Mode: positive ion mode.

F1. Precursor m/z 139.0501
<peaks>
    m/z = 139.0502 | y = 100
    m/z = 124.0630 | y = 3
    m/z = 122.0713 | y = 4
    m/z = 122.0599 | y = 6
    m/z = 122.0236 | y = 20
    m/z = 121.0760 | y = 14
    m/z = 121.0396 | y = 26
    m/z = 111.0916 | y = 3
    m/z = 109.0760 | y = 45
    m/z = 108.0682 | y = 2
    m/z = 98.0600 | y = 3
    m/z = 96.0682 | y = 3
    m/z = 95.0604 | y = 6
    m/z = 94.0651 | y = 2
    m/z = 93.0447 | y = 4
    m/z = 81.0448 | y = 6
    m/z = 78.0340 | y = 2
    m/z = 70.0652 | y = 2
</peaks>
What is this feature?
C6H7N2O2+; most likely C6H6N2O2 as [M+H]+. No structure assigned. Collision energy 30.

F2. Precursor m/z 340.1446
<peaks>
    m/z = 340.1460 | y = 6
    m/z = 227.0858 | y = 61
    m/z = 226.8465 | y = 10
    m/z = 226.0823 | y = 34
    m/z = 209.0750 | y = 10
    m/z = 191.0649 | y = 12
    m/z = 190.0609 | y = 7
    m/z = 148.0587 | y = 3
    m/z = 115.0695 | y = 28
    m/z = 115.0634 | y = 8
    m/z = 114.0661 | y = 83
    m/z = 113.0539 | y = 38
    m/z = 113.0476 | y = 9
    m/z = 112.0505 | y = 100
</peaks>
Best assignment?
Low-mass fragments fit 114.0661 C4H8N3O+, 112.0505 C4H6N3O+. Formula: undetermined. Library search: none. Collision energy 30.

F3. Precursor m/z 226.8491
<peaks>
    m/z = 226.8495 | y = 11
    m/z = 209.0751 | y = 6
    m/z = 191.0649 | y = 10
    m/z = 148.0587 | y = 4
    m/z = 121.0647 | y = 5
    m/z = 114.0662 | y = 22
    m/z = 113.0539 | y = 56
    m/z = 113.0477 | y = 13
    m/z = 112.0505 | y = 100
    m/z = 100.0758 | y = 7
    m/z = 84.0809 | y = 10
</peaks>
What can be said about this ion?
Formula: undetermined. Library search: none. Collision energy 30.

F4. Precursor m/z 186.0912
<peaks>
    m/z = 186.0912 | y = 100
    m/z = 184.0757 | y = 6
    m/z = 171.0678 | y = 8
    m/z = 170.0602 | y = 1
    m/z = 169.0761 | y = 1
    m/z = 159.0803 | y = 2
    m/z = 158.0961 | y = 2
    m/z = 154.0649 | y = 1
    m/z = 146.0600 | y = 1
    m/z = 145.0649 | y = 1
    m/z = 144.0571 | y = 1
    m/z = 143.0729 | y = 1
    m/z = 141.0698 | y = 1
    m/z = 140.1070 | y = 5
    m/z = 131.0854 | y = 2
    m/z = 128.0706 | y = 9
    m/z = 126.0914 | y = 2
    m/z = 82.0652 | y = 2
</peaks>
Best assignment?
Mass differences fit HCN to 159.0803, CO to 158.0961, CH3NO to 141.0698. Low-mass fragments fit 158.0961 C11H12N+, 141.0698 C11H9+, 131.0854 C10H11+. Formula: undetermined. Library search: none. Collision energy 30.

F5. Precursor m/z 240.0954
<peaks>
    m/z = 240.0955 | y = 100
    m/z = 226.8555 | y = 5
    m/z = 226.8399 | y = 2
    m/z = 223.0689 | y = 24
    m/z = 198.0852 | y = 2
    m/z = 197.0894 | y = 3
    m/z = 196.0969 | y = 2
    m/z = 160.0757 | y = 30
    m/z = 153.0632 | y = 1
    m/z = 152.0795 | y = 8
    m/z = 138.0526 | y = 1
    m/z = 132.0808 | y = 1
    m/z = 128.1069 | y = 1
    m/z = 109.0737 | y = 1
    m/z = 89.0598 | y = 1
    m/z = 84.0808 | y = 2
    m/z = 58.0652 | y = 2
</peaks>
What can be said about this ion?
Mass differences fit NH3 to 223.0689. Low-mass fragments fit 84.0808 C5H10N+, 58.0652 C3H8N+. Formula: undetermined. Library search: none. Collision energy 30.

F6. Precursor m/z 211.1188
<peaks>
    m/z = 211.1188 | y = 100 | label = precursor
    m/z = 194.0423 | y = 10
    m/z = 193.1222 | y = 4
    m/z = 169.0583 | y = 2
    m/z = 165.1134 | y = 9 | label = C8H13N4+
    m/z = 165.0549 | y = 2
    m/z = 155.0703 | y = 2
    m/z = 151.1117 | y = 5
    m/z = 151.0647 | y = 2
    m/z = 147.1169 | y = 3
    m/z = 139.0978 | y = 13 | label = C6H11N4+
    m/z = 133.1012 | y = 7
    m/z = 122.0712 | y = 13 | label = C6H8N3+
    m/z = 105.0701 | y = 2
    m/z = 93.0699 | y = 2 | label = C7H9+
    m/z = 81.0698 | y = 2 | label = C6H9+
    m/z = 81.0448 | y = 14 | label = C4H5N2+
    m/z = 69.0699 | y = 2 | label = C5H9+
</peaks>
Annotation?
C9H15N4O2+; most likely C9H14N4O2 as [M+H]+. No structure assigned. Estimated probability 0.76. Collision energy 30.
Ranked candidates for C9H14N4O2 [M+H]+: Cc1ncc(CNC(=O)C(C)O)c(N)n1 (in silico): 0.10 | other: 0.90

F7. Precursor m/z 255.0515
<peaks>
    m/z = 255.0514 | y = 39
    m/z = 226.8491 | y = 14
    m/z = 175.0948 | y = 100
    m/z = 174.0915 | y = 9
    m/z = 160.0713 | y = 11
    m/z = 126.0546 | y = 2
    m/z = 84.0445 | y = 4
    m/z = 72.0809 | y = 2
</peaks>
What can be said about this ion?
Tentative composition C11H12NO4S+. What was isolated is the M+1 isotope of that ion. Collision energy 30.

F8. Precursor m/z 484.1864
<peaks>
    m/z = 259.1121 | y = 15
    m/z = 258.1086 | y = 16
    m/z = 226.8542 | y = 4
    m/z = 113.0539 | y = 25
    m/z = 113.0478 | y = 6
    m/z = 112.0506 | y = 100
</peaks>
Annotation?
Low-mass fragments fit 112.0506 C4H6N3O+. Candidate ion formulas, none certain: C28H26N3O5+ (67% of fragment height). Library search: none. Collision energy 30.
